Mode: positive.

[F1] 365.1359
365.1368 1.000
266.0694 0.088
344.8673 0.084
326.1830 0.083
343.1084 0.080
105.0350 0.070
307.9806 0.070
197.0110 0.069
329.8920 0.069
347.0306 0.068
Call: Tentative composition C20H22NaO5+. This ion alone may not settle the call. Elutes at 327 s.

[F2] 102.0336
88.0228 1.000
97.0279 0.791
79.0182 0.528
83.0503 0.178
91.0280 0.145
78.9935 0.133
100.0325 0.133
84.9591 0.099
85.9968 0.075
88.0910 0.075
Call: No confident formula. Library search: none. Elutes at 278 s.

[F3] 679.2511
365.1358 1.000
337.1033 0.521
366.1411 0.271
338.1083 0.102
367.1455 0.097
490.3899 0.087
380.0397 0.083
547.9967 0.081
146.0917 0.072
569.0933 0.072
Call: No confident formula. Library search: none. Elutes at 299 s.

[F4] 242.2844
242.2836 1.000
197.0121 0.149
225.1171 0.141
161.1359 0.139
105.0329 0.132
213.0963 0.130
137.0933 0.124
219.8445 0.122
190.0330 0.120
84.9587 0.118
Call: Tentative composition C16H36N+. Much of the strong signal is not assigned to this ion. Elutes at 266 s.

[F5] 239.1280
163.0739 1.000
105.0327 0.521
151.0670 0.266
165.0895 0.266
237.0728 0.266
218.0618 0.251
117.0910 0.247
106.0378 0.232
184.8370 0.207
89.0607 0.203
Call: C13H19O4+; most likely C13H18O4 as [M+H]+. No structure assigned. Much of the strong signal is not assigned to this ion. Elutes at 286 s.

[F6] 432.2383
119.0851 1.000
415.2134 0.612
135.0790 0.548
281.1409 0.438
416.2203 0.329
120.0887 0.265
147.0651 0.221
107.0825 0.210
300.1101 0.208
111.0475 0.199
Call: Tentative composition C24H34NO6+. Elutes at 318 s.
Peaks:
- m/z 119.0851 C9H11+
- m/z 135.0790 C9H11O+
- m/z 147.0651 C6H11O4+
- m/z 415.2134 C24H31O6+ (NH3 lost)

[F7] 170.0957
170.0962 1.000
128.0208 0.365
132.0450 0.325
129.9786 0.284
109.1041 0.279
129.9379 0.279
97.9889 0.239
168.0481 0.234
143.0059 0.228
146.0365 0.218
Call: Tentative composition C12H12N+. May be an in-source fragment. Much of the strong signal is not assigned to this ion. Elutes at 385 s.

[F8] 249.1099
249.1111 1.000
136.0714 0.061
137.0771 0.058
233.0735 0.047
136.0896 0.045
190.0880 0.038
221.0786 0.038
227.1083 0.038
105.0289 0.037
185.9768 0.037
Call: Tentative composition C12H18NaO4+. This scan alone may not settle the call. Elutes at 313 s.

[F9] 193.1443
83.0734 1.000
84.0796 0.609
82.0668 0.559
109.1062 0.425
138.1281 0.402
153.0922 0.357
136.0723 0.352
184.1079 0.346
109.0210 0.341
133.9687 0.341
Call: Low-mass fragments fit 138.1281 C9H16N+, 84.0796 C5H10N+. No confident formula. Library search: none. Elutes at 287 s.

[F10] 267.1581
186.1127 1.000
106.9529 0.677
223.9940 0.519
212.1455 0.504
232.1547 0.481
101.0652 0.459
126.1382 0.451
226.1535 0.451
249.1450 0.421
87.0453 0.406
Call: Losses from the precursor: C2H8NO4P to 126.1382. Low-mass fragments fit 87.0453 C4H7O2+. No confident formula. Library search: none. Elutes at 406 s.

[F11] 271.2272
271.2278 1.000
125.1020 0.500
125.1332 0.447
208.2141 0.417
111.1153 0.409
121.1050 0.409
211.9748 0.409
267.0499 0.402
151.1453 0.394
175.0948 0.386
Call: Tentative composition C16H31O3+. This scan alone may not settle the call. Much of the strong signal is not assigned to this ion. Elutes at 369 s.

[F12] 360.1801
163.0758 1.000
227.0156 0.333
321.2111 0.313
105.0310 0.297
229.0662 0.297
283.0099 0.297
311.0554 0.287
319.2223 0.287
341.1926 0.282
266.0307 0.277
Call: Tentative composition C20H26NO5+. This scan alone may not settle the call. Much of the strong signal is not assigned to this ion. Elutes at 318 s.

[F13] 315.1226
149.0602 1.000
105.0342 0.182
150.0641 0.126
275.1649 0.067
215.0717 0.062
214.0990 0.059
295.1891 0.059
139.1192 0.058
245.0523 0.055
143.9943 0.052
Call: C18H19O5+; most likely C18H18O5 as [M+H]+. No structure assigned. This scan alone may not settle the call. Elutes at 326 s.
Ranked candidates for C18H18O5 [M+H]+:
- Diethylene glycol dibenzoate, O=C(OCCOCCOC(=O)c1ccccc1)c1ccccc1 0.30
- none of these 0.70
Peaks:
- m/z 105.0342 C7H5O+
- m/z 149.0602 C9H9O2+
- m/z 215.0717 C13H11O3+

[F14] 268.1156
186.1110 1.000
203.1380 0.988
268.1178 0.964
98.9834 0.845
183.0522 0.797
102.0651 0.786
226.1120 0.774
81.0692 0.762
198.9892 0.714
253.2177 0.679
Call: Low-mass fragments fit 102.0651 C3H8N3O+. No confident formula. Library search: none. Elutes at 349 s.

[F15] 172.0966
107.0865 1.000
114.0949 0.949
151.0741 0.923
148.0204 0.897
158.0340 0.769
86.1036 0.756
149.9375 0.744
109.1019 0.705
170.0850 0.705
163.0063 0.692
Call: Tentative composition C8H14NO3+. This scan alone may not settle the call. Much of the strong signal is not assigned to this ion. Elutes at 285 s.

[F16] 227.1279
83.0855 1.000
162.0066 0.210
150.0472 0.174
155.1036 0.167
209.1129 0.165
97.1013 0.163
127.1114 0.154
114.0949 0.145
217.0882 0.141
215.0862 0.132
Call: Tentative composition C12H19O4+. Much of the strong signal is not assigned to this ion. Elutes at 313 s.

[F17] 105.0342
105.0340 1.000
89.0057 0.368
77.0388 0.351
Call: Tentative composition C7H5O+. May be an in-source fragment. Elutes at 285 s.

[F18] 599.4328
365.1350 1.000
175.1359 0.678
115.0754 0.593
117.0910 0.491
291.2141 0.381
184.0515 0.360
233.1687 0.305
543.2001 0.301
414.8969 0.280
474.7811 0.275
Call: Tentative composition C30H63O11+. This scan alone may not settle the call. Much of the strong signal is not assigned to this ion. Elutes at 309 s.

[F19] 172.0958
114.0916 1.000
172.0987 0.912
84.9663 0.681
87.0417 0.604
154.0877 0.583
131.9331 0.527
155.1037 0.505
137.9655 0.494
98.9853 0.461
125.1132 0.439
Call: Tentative composition C8H14NO3+. This scan alone may not settle the call. Much of the strong signal is not assigned to this ion. Elutes at 367 s.

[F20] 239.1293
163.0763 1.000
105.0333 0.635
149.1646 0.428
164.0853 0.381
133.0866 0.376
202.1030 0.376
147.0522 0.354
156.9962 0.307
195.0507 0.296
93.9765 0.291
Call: The ion is C13H19O4+. This scan alone may not settle the call. Much of the strong signal is not assigned to this ion. Elutes at 347 s.

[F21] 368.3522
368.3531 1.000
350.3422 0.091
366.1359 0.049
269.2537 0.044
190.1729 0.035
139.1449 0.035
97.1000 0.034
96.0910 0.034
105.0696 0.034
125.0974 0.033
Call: Tentative composition C23H46NO2+. Elutes at 385 s.

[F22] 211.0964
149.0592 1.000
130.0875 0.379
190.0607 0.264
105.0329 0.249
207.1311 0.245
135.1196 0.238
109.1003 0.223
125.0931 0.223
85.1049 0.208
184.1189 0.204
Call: Tentative composition C11H15O4+. Much of the strong signal is not assigned to this ion. Elutes at 366 s.

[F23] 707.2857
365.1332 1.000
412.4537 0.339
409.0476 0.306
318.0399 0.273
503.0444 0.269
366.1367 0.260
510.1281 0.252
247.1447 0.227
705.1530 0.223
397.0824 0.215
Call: The ion is C40H44NaO10+. This ion alone may not settle the call. Much of the strong signal is not assigned to this ion. Elutes at 274 s.

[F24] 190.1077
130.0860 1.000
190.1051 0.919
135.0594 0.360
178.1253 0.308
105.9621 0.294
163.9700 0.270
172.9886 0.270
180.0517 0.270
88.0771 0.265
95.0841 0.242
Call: Losses from the precursor: C2H4O2 to 130.0860. Low-mass fragments fit 88.0771 C4H10NO+. No confident formula. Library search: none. Elutes at 384 s.

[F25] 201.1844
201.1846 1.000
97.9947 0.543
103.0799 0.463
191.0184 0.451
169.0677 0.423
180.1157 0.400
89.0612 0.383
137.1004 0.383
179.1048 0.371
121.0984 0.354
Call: Tentative composition C12H25O2+. This scan alone may not settle the call. Much of the strong signal is not assigned to this ion. Elutes at 383 s.

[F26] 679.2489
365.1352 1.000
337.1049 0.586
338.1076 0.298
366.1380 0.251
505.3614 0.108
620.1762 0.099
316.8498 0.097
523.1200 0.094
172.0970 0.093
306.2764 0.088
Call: No confident formula. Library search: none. Elutes at 263 s.

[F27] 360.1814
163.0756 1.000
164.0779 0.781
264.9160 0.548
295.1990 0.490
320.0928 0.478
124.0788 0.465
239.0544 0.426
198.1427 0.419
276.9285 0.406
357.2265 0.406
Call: Tentative composition C20H26NO5+. This ion alone may not settle the call. Much of the strong signal is not assigned to this ion. Elutes at 273 s.

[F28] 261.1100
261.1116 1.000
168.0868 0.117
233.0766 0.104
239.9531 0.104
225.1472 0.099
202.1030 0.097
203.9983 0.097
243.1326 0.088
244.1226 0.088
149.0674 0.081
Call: Tentative composition C13H18NaO4+. This ion alone may not settle the call. Elutes at 365 s.

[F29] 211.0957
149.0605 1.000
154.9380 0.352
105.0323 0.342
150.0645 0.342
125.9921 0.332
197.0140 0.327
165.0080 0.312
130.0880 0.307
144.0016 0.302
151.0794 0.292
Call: Tentative composition C11H15O4+. This scan alone may not settle the call. Much of the strong signal is not assigned to this ion. Elutes at 332 s.

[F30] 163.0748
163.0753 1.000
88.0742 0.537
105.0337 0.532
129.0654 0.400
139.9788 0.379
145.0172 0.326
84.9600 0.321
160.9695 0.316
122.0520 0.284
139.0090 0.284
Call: Tentative composition C10H11O2+. This scan alone may not settle the call. Much of the strong signal is not assigned to this ion. Elutes at 298 s.

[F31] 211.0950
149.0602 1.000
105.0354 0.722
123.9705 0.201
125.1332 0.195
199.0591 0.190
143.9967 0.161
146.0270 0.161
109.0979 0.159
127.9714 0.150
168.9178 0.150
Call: Tentative composition C11H15O4+. This scan alone may not settle the call. Much of the strong signal is not assigned to this ion. Elutes at 268 s.

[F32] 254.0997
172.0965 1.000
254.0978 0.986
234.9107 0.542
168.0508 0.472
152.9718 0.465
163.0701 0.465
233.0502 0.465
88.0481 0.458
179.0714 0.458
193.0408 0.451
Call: No confident formula. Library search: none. Elutes at 331 s.

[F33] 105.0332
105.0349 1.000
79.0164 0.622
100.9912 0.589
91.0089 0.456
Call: Tentative composition C7H5O+. May be an in-source fragment. Elutes at 323 s.

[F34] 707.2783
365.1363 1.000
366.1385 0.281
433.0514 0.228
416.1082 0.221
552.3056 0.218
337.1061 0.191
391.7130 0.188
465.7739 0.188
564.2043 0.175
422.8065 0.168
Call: [2M+Na]+ of C20H22O5; a weak lead is Di(propylene glycol) dibenzoate, CC(COCC(C)OC(=O)c1ccccc1)OC(=O)c1ccccc1 or something close to it. This ion alone may not settle the call. Elutes at 358 s.
Peaks:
- m/z 433.0514 C21H14NaO9+

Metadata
Organism: Homo sapiens
Mass spectrometer: maXis (Bruker Daltonics maXis series)
Preparation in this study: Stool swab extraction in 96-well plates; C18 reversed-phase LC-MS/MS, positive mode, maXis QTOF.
Material: human stool
Data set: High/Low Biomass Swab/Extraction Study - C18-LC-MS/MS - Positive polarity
